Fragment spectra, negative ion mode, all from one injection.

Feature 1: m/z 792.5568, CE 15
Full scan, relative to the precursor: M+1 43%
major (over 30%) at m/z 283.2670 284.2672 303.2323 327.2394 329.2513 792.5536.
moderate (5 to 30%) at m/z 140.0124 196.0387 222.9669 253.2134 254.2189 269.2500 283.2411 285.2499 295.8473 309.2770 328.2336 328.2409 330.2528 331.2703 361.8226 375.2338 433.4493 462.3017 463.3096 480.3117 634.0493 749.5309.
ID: Best ion formula, uncertain: C45H79NO8P-. This spectrum alone may not be enough to confirm it. Observed at 740 s.

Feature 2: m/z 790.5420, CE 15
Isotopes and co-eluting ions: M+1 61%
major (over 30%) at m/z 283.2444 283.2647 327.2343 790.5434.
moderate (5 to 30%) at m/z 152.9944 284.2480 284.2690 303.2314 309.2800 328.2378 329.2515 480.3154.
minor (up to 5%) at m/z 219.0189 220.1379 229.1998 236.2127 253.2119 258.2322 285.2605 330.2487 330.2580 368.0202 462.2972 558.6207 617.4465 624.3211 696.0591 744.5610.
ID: C45H77NO8P-; most likely C45H78NO8P as [M-H]-. No structure assigned. (p = 0.91). Observed at 742 s.
Annotated peaks: 283.2444 C21H31- | 283.2647 C18H35O2- | 309.2800 C20H37O2- | 327.2343 C22H31O2- | 790.5434 C45H77NO8P- (precursor)

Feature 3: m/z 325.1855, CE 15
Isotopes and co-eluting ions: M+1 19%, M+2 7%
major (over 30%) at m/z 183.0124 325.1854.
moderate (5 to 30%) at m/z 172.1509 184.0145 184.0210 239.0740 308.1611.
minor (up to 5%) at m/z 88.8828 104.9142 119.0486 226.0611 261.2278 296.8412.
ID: Tentatively 4-dodecan-6-ylbenzenesulfonic acid, CCCCCCC(CCCCC)c1ccc(S(=O)(=O)O)cc1 or a related isomer (C18H30O3S, [M-H]-). This scan alone may not settle the call. (p = 0.51). Observed at 743 s.
Annotated peaks: 183.0124 C8H7O3S- | 239.0740 C12H15O3S- | 325.1854 C18H29O3S- (precursor)
Possible structures for C18H30O3S [M-H]- (probability): 4-dodecan-3-ylbenzenesulfonic acid, CCCCCCCCCC(CC)c1ccc(S(=O)(=O)O)cc1: 0.30 | 4-dodecan-2-ylbenzenesulfonic acid, CCCCCCCCCCC(C)c1ccc(S(=O)(=O)O)cc1: 0.08 | 4-dodecan-6-ylbenzenesulfonic acid, CCCCCCC(CCCCC)c1ccc(S(=O)(=O)O)cc1: 0.03 | 4-(4,6,8-trimethylnonan-3-yl)benzenesulfonic acid, CCC(c1ccc(S(=O)(=O)O)cc1)C(C)CC(C)CC(C)C: 0.03 | something else: 0.56

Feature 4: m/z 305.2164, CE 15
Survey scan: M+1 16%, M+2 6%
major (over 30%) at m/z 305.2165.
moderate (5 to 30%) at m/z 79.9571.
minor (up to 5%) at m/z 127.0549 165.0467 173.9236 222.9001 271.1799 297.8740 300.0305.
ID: Best ion formula, uncertain: C16H33O3S-. (p = 0.66). Observed at 749 s.
Possible structures for C16H34O3S [M-H]- (probability): 1-Hexadecanesulfonic acid, CCCCCCCCCCCCCCCCS(=O)(=O)O: 0.50 | something else: 0.50

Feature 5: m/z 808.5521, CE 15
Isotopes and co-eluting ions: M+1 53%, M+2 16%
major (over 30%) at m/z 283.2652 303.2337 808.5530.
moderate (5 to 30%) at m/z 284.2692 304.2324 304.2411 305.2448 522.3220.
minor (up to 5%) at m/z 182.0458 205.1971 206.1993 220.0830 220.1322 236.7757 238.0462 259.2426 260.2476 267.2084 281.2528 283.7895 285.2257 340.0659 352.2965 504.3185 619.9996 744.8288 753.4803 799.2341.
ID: C45H79NO9P-; most likely C45H80NO9P as [M-H]-. No structure assigned. Likely class: Glycerophospholipids. (p = 0.88). Observed at 751 s.
Annotated peaks: 205.1971 C15H25- | 283.2652 C18H35O2- | 303.2337 C20H31O2- | 522.3220 C25H49NO8P- | 808.5530 C45H79NO9P- (precursor)
Possible structures for C45H80NO9P [M-H]- (probability): CCCCCCC=CCC=CCC=CCC=CCCC(=O)OC(COC(=O)CCCCCCCCCCCCCCCCC)COP(=O)(O)OCC(N)C(C)=O: 0.15 | CCC=CCC=CCC=CCC=CCCCCCCC(=O)OCC(COP(=O)(O)OCCNC(=O)CCCCC)OC(=O)CCCCCCCCCCCCC: 0.05 | CCCCCC=CCC=CCC=CCC=CCCCC(=O)OC(COC(=O)CCCCCCCCCCCCCCCCC)COP(=O)(O)OCCNC(C)=O (in silico): 0.05 | CCCCCC=CCC=CCC=CCC=CCCCC(=O)OCC(COP(=O)(O)OCCNC(=O)CCCCCCCCCCCCCCCCC)OC(C)=O: 0.03 | something else: 0.72

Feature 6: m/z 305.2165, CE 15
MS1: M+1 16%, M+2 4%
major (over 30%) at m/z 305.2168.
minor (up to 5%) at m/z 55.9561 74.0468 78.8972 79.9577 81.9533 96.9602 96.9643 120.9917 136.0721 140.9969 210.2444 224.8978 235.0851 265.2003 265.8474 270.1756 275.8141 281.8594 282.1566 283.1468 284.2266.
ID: Best ion formula, uncertain: C16H33O3S-. Observed at 757 s.

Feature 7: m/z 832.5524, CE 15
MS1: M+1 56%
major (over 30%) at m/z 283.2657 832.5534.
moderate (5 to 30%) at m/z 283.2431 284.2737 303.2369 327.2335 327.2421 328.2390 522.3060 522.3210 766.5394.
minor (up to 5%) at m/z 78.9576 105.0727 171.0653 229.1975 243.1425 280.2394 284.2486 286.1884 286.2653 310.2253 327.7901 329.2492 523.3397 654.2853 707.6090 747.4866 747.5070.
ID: Best ion formula, uncertain: C47H79NO9P-. Observed at 763 s.

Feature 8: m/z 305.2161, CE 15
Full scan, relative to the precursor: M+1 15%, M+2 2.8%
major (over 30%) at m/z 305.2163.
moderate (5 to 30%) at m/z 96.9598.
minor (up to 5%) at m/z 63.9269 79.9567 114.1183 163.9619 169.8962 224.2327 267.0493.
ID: Best ion formula, uncertain: C16H33O3S-. Observed at 766 s.

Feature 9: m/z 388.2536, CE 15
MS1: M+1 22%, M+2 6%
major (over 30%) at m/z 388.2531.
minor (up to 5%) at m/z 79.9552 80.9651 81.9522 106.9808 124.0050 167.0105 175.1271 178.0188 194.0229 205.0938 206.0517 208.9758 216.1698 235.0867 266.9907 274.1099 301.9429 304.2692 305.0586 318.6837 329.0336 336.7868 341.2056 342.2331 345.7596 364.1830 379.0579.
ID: Tentatively the lipid FA 18:1 amide of taurine (C20H39NO4S, [M-H]-). Observed at 767 s.

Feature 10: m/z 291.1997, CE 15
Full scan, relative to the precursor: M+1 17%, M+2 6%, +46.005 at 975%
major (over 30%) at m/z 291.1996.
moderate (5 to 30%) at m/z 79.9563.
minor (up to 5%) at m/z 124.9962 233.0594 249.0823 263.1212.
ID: Ion formula C15H31O3S-; adduct and structure open. This scan alone may not settle the call. Observed at 779 s.

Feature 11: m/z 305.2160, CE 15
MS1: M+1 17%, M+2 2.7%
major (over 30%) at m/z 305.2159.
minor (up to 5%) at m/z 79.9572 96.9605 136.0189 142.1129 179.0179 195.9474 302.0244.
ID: Best ion formula, uncertain: C16H33O3S-. Observed at 781 s.

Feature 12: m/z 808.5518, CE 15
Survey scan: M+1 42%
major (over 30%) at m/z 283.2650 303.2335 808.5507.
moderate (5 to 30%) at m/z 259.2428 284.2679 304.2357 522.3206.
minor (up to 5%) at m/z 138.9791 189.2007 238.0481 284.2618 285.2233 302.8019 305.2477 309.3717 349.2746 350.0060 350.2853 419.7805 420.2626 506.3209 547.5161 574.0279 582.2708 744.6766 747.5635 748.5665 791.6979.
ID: C45H79NO9P-; most likely C45H80NO9P as [M-H]-. No structure assigned. Likely class: Glycerophospholipids. (p = 0.89). Observed at 781 s.
Annotated peaks: 238.0481 C7H13NO6P- | 259.2428 C19H31- | 283.2650 C18H35O2- | 303.2335 C20H31O2- | 522.3206 C25H49NO8P- | 808.5507 C45H79NO9P- (precursor)
Possible structures for C45H80NO9P [M-H]- (probability): CCCCCCC=CCC=CCC=CCC=CCCC(=O)OC(COC(=O)CCCCCCCCCCCCCCCCC)COP(=O)(O)OCC(N)C(C)=O: 0.15 | CCC=CCC=CCC=CCC=CCCCCCCC(=O)OCC(COP(=O)(O)OCCNC(=O)CCCCC)OC(=O)CCCCCCCCCCCCC: 0.05 | CCCCCC=CCC=CCC=CCC=CCCCC(=O)OC(COC(=O)CCCCCCCCCCCCCCCCC)COP(=O)(O)OCCNC(C)=O (in silico): 0.05 | CCCCCC=CCC=CCC=CCC=CCCCC(=O)OCC(COP(=O)(O)OCCNC(=O)CCCCCCCCCCCCCCCCC)OC(C)=O: 0.03 | something else: 0.72

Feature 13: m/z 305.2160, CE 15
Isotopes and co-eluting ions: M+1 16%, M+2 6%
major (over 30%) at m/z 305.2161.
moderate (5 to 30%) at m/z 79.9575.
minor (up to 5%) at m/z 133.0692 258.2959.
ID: Tentatively 1-Hexadecanesulfonic acid, CCCCCCCCCCCCCCCCS(=O)(=O)O or a related isomer (C16H34O3S, [M-H]-). Likely class: Organic sulfonic acids and derivatives. (p = 0.56). Observed at 789 s.
Annotated peaks: 133.0692 C6H13OS- | 305.2161 C16H33O3S- (precursor)
Possible structures for C16H34O3S [M-H]- (probability): 1-Hexadecanesulfonic acid, CCCCCCCCCCCCCCCCS(=O)(=O)O: 0.56 | something else: 0.44

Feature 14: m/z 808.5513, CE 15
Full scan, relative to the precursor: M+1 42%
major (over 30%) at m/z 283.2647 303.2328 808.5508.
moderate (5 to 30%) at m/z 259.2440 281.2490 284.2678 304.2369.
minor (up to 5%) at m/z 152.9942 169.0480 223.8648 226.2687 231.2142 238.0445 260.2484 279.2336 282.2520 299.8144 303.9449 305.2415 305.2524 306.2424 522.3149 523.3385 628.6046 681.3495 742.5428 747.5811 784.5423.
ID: C45H79NO9P-; most likely C45H80NO9P as [M-H]-. No structure assigned. Likely class: Glycerophospholipids. (p = 0.90). Observed at 789 s.
Annotated peaks: 259.2440 C19H31- | 279.2336 C18H31O2- | 281.2490 C18H33O2- | 283.2647 C18H35O2- | 303.2328 C20H31O2- | 808.5508 C45H79NO9P- (precursor)
Possible structures for C45H80NO9P [M-H]- (probability): CCCCCCC=CCC=CCC=CCC=CCCC(=O)OC(COC(=O)CCCCCCCCCCCCCCCCC)COP(=O)(O)OCC(N)C(C)=O: 0.15 | CCC=CCC=CCC=CCC=CCCCCCCC(=O)OCC(COP(=O)(O)OCCNC(=O)CCCCC)OC(=O)CCCCCCCCCCCCC: 0.05 | CCCCCC=CCC=CCC=CCC=CCCCC(=O)OC(COC(=O)CCCCCCCCCCCCCCCCC)COP(=O)(O)OCCNC(C)=O (in silico): 0.05 | CCCCCC=CCC=CCC=CCC=CCCCC(=O)OCC(COP(=O)(O)OCCNC(=O)CCCCCCCCCCCCCCCCC)OC(C)=O: 0.03 | something else: 0.72

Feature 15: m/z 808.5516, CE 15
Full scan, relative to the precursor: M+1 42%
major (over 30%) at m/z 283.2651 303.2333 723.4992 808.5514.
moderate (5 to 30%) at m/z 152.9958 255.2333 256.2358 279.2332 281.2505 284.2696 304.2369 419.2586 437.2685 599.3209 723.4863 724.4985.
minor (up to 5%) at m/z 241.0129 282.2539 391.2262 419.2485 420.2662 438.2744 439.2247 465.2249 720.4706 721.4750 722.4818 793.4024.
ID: C45H79NO9P-; most likely C45H80NO9P as [M-H]-. No structure assigned. (p = 0.73). Observed at 807 s.
Annotated peaks: 152.9958 C3H6O5P- | 241.0129 C6H10O8P- | 255.2333 C16H31O2- | 279.2332 C18H31O2- | 283.2651 C18H35O2- | 303.2333 C20H31O2- | 419.2586 C28H35O3- | 437.2685 C21H42O7P- | 723.4992 C41H72O8P- | 808.5514 C45H79NO9P- (precursor)
Possible structures for C45H80NO9P [M-H]- (probability): CCCCCCC=CCC=CCC=CCC=CCCC(=O)OC(COC(=O)CCCCCCCCCCCCCCCCC)COP(=O)(O)OCC(N)C(C)=O: 0.18 | CCCCCC=CCC=CCC=CCC=CCCCC(=O)OC(COC(=O)CCCCCCCCCCCCCCCCC)COP(=O)(O)OCCNC(C)=O (in silico): 0.06 | something else: 0.76

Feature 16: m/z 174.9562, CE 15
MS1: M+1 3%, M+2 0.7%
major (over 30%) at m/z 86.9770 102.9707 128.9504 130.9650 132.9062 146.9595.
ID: Likely inorganic or metal-containing ion. (p = 0.80). Observed at 820 s.

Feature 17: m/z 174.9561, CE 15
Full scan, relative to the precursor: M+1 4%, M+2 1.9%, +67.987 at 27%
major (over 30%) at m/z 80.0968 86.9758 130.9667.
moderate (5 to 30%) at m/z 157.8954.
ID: Likely inorganic or metal-containing ion. This scan alone may not settle the call. (p = 0.78). Observed at 874 s.

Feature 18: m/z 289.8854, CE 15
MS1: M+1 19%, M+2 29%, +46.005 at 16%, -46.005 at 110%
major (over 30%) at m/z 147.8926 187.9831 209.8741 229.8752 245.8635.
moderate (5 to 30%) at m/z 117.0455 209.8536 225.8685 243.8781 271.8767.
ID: Neutral losses: CH2O2 + H2O to 225.8685. No formula scored well. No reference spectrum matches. Observed at 876 s.

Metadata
Instrument: Waters SYNAPT G2-S
